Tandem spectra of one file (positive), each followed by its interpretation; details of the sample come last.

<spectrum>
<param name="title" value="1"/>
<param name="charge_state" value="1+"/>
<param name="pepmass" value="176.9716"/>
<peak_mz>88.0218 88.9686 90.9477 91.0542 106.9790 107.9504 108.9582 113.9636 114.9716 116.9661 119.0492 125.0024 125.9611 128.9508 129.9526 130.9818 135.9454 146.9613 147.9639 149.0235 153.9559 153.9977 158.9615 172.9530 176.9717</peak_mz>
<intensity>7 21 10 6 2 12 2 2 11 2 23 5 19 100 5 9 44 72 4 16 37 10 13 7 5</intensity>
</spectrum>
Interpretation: Likely inorganic or metal-containing ion. Estimated probability 0.80. tR 1.1 min.

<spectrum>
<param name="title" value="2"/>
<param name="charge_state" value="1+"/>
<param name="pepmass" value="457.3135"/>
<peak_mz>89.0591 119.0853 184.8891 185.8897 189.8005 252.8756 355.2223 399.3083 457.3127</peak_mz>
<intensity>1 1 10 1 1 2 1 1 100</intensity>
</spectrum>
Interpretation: Ion formula C23H46NaO7+; adduct and structure open. Another ion of the same compound would help confirm this. tR 11.1 min.

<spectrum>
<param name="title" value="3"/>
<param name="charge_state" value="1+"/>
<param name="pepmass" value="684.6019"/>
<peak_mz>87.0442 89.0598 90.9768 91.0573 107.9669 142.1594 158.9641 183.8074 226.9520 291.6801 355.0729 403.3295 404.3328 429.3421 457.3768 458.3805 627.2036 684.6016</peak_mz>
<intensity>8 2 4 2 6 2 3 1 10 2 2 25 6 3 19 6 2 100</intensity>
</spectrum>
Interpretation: No annotation. tR 12.4 min.

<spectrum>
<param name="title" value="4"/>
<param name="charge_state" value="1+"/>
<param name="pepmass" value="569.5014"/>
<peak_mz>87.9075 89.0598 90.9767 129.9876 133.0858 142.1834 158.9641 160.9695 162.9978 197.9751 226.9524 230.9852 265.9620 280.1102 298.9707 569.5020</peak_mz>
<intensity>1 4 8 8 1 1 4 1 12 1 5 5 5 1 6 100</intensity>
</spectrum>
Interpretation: Likely inorganic or metal-containing ion. Estimated probability 0.80. tR 11.9 min.

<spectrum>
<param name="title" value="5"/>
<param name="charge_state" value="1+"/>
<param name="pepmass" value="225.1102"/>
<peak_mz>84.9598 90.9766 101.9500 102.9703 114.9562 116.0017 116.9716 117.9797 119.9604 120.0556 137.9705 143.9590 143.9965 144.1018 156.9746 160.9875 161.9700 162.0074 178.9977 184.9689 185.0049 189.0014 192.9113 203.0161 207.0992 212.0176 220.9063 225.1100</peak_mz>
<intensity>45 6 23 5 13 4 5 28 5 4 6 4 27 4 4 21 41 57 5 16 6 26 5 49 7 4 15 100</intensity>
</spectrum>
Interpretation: Losses from the precursor: H2O to 207.0992. tR 0.7 min.

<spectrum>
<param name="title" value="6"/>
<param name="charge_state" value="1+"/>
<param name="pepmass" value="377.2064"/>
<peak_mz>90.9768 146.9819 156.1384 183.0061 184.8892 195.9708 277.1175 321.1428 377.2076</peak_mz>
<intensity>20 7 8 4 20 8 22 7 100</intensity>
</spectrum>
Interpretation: Ion formula C16H35NaO6P+; adduct and structure open. Another ion of the same compound would help confirm this. tR 10.4 min.

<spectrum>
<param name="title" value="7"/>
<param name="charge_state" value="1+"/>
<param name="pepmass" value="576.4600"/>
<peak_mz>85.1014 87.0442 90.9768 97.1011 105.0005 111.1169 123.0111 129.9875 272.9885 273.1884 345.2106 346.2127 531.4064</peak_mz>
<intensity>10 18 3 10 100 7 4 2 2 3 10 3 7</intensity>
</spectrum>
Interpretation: Unassigned. tR 11.2 min.

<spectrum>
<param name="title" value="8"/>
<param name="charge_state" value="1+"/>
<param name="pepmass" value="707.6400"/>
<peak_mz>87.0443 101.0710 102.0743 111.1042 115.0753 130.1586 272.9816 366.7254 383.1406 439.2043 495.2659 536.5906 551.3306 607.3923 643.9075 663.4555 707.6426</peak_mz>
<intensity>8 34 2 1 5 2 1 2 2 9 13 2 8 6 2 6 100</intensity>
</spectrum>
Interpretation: Not annotated. tR 12.0 min.

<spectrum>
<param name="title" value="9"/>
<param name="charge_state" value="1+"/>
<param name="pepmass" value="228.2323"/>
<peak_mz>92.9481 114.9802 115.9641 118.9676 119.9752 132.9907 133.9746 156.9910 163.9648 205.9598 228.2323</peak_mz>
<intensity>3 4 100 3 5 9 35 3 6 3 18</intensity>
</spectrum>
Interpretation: Tentative composition C14H30NO+. The call may need more than this one scan. Much of the strong signal is not assigned to this ion. tR 15.0 min.

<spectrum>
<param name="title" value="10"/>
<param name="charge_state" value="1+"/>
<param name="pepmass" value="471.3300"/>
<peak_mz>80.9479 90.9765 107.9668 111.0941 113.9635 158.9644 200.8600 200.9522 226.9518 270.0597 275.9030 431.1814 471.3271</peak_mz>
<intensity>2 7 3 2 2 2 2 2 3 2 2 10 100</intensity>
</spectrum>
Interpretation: Ion formula C24H48NaO7+; adduct and structure open. Another ion of the same compound would help confirm this. tR 11.3 min.

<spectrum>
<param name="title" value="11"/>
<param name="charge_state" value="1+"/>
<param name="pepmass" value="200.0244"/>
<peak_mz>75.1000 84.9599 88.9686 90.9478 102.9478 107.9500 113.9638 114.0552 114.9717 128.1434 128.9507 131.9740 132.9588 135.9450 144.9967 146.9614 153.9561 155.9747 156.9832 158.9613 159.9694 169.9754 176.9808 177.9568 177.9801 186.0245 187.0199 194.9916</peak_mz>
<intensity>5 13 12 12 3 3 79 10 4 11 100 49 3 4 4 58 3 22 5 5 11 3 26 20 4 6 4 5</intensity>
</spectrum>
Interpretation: Likely inorganic or metal-containing ion. Estimated probability 0.80. tR 0.7 min.

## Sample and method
Mass spectrometer: Q Exactive
Run type: blank
Method: positive mode
Study: Marine DOM Hawaii K-Bay Survey
Repository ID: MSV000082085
